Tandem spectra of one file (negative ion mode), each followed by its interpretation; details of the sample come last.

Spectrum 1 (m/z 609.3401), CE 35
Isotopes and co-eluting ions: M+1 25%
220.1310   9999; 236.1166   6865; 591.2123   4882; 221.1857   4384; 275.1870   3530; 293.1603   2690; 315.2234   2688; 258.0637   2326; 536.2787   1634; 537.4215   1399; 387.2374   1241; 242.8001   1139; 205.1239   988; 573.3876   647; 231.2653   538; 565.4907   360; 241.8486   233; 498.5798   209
Tentative composition C34H50NaO8-. Another ion of the same compound would help confirm this. Retention time: 74.2 min.

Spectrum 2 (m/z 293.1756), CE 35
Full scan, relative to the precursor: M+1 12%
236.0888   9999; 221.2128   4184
Ion formula C17H25O4-; adduct and structure open. This scan alone may not settle the call. Much of the strong signal is not assigned to this ion. Retention time: 74.3 min.

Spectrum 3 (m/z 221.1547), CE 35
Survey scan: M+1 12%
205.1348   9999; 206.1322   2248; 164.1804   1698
Tentative composition C14H21O2-. This scan alone may not settle the call. Much of the strong signal is not assigned to this ion. Retention time: 74.4 min.

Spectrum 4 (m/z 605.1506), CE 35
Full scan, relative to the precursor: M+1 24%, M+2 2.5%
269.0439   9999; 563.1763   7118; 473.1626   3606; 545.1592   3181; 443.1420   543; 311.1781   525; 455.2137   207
Ion formula C28H29O15-; adduct and structure open. This scan alone may not settle the call. Much of the strong signal is not assigned to this ion. Retention time: 74.4 min.

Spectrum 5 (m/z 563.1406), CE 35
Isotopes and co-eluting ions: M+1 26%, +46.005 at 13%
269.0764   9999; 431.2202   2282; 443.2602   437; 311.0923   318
Ion formula C26H27O14-; adduct and structure open. Much of the strong signal is not assigned to this ion. Retention time: 74.5 min.

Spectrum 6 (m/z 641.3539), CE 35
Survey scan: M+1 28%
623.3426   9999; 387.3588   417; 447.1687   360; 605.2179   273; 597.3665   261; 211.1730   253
Precursor loses H2O to 623.3426. Ranked ion formulas (unconfirmed): C34H49N4O8- 0.11. Retention time: 74.7 min.

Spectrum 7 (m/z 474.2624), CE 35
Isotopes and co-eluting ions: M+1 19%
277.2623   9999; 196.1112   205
Tentative composition C23H41NO7P-. This scan alone may not settle the call. Retention time: 74.8 min.

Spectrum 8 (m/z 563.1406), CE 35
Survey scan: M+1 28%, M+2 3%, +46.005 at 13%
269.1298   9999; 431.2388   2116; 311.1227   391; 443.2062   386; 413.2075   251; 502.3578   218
Ion formula C26H27O14-; adduct and structure open. This scan alone may not settle the call. Much of the strong signal is not assigned to this ion. Retention time: 75.0 min.

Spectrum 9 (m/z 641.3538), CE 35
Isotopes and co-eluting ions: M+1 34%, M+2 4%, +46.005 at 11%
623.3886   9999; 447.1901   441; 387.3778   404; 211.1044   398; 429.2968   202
Tentative composition C33H53O12-. This scan alone may not settle the call. Much of the strong signal is not assigned to this ion. Retention time: 75.2 min.

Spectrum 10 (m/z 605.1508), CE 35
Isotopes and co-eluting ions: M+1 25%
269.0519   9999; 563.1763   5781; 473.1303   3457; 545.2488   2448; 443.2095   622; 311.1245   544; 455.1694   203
Ion C28H29O15-, likely [M-H]- of C28H30O15; structure open. This scan alone may not settle the call. (p = 0.93). Retention time: 75.3 min.
Possible structures for C28H30O15 [M-H]- (probability): 6''-Acetylapiin, CC(=O)OCC1OC(Oc2cc(O)c3c(=O)cc(-c4ccc(O)cc4)oc3c2)C(OC2OCC(O)(CO)C2O)C(O)C1O (0.14); other (0.86)

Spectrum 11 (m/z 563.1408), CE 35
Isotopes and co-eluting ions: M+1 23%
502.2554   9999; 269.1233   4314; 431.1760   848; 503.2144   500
Tentative composition C26H27O14-. Much of the strong signal is not assigned to this ion. Retention time: 75.4 min.

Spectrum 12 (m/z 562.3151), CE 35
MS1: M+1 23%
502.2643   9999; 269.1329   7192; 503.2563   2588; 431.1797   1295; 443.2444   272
Tentative composition C27H49NO9P-. This scan alone may not settle the call. Much of the strong signal is not assigned to this ion. Retention time: 75.4 min.

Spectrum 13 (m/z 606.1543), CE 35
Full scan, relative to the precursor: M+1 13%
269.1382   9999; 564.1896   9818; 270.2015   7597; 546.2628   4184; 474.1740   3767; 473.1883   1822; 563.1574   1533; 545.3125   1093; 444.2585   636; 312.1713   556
Ion formula C28H29O15-; adduct and structure open. The selected precursor is its M+1 isotope peak. Retention time: 75.6 min.

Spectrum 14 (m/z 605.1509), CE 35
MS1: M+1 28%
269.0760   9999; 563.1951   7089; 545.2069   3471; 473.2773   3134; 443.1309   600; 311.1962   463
Ion formula C28H29O15-; adduct and structure open. This scan alone may not settle the call. Much of the strong signal is not assigned to this ion. Retention time: 75.8 min.

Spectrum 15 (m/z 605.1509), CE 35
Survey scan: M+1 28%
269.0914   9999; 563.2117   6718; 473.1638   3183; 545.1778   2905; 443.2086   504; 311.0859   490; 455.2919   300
Ion formula C28H29O15-; adduct and structure open. This scan alone may not settle the call. Much of the strong signal is not assigned to this ion. Retention time: 76.6 min.

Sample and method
Listed for the study as a whole: Petroselinum crispum, blank sample
MS platform: LTQ-FT (Thermo Fisher Scientific)
This injection: cultivar: Paramount; organism: Petroselinum crispum; treatment: greenhouse grown, 34S labeled
Study: LC-MS analysis of parsley
Repository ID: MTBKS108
